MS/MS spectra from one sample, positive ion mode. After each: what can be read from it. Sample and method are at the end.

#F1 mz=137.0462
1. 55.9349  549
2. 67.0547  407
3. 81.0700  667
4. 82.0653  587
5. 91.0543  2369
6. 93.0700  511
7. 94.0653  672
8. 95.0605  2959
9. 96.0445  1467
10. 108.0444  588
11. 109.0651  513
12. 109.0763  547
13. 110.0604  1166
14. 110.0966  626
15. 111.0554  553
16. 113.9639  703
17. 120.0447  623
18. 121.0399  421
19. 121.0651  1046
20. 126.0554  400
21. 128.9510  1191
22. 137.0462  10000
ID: Best ion formula, uncertain: C5H5N4O+. Eluted at 48 s.

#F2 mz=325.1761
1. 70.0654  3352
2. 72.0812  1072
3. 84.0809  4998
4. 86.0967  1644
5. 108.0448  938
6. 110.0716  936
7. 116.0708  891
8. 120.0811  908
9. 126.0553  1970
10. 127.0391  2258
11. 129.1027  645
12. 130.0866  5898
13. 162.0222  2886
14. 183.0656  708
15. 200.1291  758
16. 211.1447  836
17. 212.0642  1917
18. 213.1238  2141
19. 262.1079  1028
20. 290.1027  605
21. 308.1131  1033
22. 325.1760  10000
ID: Best ion formula, uncertain: C16H25N2O5+. A better scan would help confirm this. Eluted at 43 s.
Annotated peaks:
m/z 70.0654 C4H8N+
m/z 72.0812 C4H10N+
m/z 84.0809 C5H10N+
m/z 86.0967 C5H12N+
m/z 108.0448 C6H6NO+
m/z 116.0708 C5H10NO2+
m/z 120.0811 C8H10N+
m/z 126.0553 C6H8NO2+
m/z 127.0391 C6H7O3+
m/z 129.1027 C6H13N2O+
m/z 130.0866 C6H12NO2+
m/z 183.0656 C9H11O4+
m/z 200.1291 C10H18NO3+
m/z 211.1447 C11H19N2O2+
m/z 213.1238 C10H17N2O3+
m/z 262.1079 C14H16NO4+ loss of C2H9NO
m/z 325.1760 precursor

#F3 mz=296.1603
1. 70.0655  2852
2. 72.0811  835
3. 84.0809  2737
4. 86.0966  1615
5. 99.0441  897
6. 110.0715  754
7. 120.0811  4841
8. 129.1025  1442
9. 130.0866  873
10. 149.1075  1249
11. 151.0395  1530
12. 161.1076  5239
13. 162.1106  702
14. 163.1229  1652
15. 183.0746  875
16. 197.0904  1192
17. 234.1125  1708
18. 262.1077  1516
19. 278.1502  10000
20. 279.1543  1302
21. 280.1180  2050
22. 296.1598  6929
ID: Best ion formula, uncertain: C14H22N3O4+. This ion alone may not settle the call. Eluted at 47 s.
Annotated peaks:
m/z 70.0655 C4H8N+
m/z 72.0811 C4H10N+
m/z 84.0809 C5H10N+
m/z 86.0966 C5H12N+
m/z 99.0441 C5H7O2+
m/z 110.0715 C5H8N3+
m/z 120.0811 C8H10N+
m/z 129.1025 C6H13N2O+
m/z 130.0866 C6H12NO2+
m/z 149.1075 C9H13N2+
m/z 151.0395 C8H7O3+
m/z 161.1076 C10H13N2+
m/z 163.1229 C10H15N2+
m/z 234.1125 C13H16NO3+ loss of CH6N2O
m/z 278.1502 C14H20N3O3+ loss of H2O
m/z 296.1598 precursor

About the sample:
Organism: Homo sapiens
Instrument: Q Exactive
Preparation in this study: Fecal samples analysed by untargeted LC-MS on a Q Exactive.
Material: feces
Clinical group: inflammatory bowel disease
Dataset: IBD Stool Samples Metabolomics
Keywords: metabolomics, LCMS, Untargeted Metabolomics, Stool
